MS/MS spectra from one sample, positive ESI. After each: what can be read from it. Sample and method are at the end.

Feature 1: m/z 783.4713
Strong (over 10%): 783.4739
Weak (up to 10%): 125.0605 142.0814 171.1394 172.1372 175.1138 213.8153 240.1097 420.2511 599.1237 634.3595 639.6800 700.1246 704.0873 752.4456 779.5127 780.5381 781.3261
Ion formula probably C36H72NaO16+. This scan alone may not settle the call. tR 303 s.

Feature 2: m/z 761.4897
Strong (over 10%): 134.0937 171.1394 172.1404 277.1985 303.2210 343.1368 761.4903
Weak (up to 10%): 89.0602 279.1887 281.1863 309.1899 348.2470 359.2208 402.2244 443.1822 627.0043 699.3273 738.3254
Ion formula probably C36H73O16+. tR 302 s.

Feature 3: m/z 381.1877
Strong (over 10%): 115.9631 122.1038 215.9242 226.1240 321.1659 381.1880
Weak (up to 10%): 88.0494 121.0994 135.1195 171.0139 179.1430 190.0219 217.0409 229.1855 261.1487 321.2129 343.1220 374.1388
Ion formula probably C18H30NaO7+. This scan alone may not settle the call. tR 303 s.

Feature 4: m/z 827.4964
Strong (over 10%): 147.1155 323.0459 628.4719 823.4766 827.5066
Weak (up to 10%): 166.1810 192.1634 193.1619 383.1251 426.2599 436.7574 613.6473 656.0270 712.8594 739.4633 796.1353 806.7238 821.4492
Ion formula probably C38H76NaO17+. Another ion of the same compound would help confirm this. tR 304 s.

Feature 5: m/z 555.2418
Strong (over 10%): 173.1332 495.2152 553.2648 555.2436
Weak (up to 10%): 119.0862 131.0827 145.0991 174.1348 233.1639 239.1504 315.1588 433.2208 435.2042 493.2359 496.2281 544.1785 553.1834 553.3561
Ion formula probably C25H40NaO12+. This scan alone may not settle the call. tR 304 s.

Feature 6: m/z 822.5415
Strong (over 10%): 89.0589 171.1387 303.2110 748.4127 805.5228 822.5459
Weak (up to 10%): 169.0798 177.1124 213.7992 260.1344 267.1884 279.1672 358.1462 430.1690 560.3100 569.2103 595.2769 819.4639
Ion formula probably C38H80NO17+. This scan alone may not settle the call. tR 303 s.

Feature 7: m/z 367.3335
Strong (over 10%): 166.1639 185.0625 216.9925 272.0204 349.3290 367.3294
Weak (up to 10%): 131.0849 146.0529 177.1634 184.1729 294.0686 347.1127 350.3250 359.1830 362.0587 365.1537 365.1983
Ion formula probably C22H43N2O2+. This scan alone may not settle the call. tR 305 s.

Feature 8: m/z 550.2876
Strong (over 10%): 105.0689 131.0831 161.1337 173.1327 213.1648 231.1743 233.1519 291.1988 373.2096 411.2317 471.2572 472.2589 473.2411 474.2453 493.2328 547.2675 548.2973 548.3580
Ion formula probably C25H44NO12+. This scan alone may not settle the call. tR 306 s.

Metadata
Source: Homo sapiens
MS platform: maXis impact HD
Study design: Untargeted stool metabolomics of citizen-scientist fecal swabs from the American Gut Project. Samples were chosen to compare people who reported recent antibiotic use with those who reported none, and people who eat many versus few plant types per week.
Extract: 90% ethanol-water
Method: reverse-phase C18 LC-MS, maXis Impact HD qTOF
Material: stool (fecal swab)
Data set: American Gut Phase 1 - Metabolomics
Keywords: human, stool, fecal, metabolome
Accession: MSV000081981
